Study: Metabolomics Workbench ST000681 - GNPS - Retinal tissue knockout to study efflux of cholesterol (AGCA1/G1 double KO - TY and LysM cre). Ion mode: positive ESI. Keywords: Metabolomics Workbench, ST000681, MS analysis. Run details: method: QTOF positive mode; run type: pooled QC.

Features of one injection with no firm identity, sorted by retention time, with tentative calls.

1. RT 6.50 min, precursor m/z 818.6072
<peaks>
184.0733 <0.246> "C5H15NO4P+"
760.5853 <0.102>
810.6033 <0.086>
815.9936 <0.010>
818.6043 <1.000> "precursor"
</peaks>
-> Probably PC O-40:7, C48H84NO7P, as [M+H]+. This scan alone may not settle the call. (p = 0.75)

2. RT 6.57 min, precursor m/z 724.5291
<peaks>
165.0909 <0.019> "C10H13O2+"
203.1789 <0.017> "C15H23+"
266.2844 <0.018> "C18H36N+"
269.2265 <0.016>
279.2681 <0.019> "C19H35O+"
361.2740 <0.414> "C23H37O3+"
364.2613 <0.239>
431.3881 <0.050> "C29H51O2+"
438.2990 <0.010>
484.2812 <0.038> "C25H43NO6P+"
583.5092 <0.141> "C39H67O3+"
706.5130 <0.020> "C41H73NO6P+ (H2O lost)"
724.5273 <1.000> "precursor"
</peaks>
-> Tentatively the lipid PE O-36:5 (C41H74NO7P, [M+H]+). (p = 0.59)

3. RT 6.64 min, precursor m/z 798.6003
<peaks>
184.0733 <0.240> "C5H15NO4P+"
185.0767 <0.006>
796.0583 <0.011>
796.6163 <0.103>
798.6026 <1.000> "precursor"
</peaks>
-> C45H85NO8P+; most likely C45H84NO8P as [M+H]+. No structure assigned. (p = 0.81)

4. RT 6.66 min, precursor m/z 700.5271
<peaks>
266.2841 <0.018>
279.2680 <0.024> "C19H35O+"
337.2743 <0.558> "C21H37O3+"
364.2618 <0.260>
460.2818 <0.042> "C23H43NO6P+"
559.5095 <0.154> "C37H67O3+"
682.5145 <0.021>
700.5280 <1.000> "precursor"
</peaks>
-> Tentatively the lipid PE O-34:3 (C39H74NO7P, [M+H]+). (p = 0.58)

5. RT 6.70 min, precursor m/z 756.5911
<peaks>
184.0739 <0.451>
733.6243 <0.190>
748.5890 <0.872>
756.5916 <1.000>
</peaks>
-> Best ion formula, uncertain: C43H83NO7P+.

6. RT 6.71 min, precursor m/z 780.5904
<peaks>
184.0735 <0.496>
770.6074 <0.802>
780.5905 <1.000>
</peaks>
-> Best ion formula, uncertain: C45H83NO7P+.

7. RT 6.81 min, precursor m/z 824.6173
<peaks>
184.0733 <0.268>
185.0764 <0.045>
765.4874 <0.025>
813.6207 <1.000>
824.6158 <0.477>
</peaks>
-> Best ion formula, uncertain: C47H87NO8P+. Some main peaks are unassigned, so the spectrum may be mixed.

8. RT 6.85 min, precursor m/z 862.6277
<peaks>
184.0732 <0.416> "C5H15NO4P+"
774.6028 <0.971>
862.6332 <1.000> "precursor"
</peaks>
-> Tentatively the lipid PC 42:6 (C50H88NO8P, [M+H]+). This scan alone may not settle the call. (p = 0.67)

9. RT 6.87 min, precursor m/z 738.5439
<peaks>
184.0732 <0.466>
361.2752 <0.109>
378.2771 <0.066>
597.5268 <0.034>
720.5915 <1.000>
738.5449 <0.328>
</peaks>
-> Best ion formula, uncertain: C42H77NO7P+. This scan alone may not settle the call. Some main peaks are unassigned, so the spectrum may be mixed.

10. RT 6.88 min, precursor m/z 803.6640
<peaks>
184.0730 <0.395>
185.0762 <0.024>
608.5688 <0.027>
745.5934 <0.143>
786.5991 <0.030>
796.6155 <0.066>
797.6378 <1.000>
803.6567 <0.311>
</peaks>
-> Best ion formula, uncertain: C45H92N2O7P+. Some main peaks are unassigned, so the spectrum may be mixed.

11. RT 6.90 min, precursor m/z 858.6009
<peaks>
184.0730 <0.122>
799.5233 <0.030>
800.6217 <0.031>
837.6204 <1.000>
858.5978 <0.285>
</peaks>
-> Best ion formula, uncertain: C50H85NO8P+. This scan alone may not settle the call. Some main peaks are unassigned, so the spectrum may be mixed.

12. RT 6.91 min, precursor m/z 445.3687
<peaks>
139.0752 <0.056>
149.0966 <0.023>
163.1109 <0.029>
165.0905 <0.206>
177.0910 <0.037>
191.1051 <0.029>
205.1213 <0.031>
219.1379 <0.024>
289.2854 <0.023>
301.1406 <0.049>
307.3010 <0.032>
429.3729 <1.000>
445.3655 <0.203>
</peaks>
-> Best ion formula, uncertain: C29H49O3+. This scan alone may not settle the call.

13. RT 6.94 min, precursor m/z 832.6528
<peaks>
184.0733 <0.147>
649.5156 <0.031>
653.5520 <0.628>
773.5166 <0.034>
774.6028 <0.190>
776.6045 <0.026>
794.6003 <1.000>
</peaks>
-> Best ion formula, uncertain: C45H91N3O8P+. Another ion of the same compound would help confirm this.

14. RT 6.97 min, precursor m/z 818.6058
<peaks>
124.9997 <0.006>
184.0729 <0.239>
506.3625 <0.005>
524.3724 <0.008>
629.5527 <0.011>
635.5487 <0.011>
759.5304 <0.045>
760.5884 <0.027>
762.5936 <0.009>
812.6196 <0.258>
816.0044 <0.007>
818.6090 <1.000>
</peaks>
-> Best ion formula, uncertain: C48H85NO7P+.

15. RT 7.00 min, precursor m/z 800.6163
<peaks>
184.0729 <0.275> "C5H15NO4P+"
605.5419 <0.011>
746.6064 <0.323> "C42H85NO7P+ (C3H2O lost)"
798.0679 <0.007>
800.6169 <1.000> "precursor"
</peaks>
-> C45H87NO8P+; most likely C45H86NO8P as [M+H]+. No structure assigned. (p = 0.81)
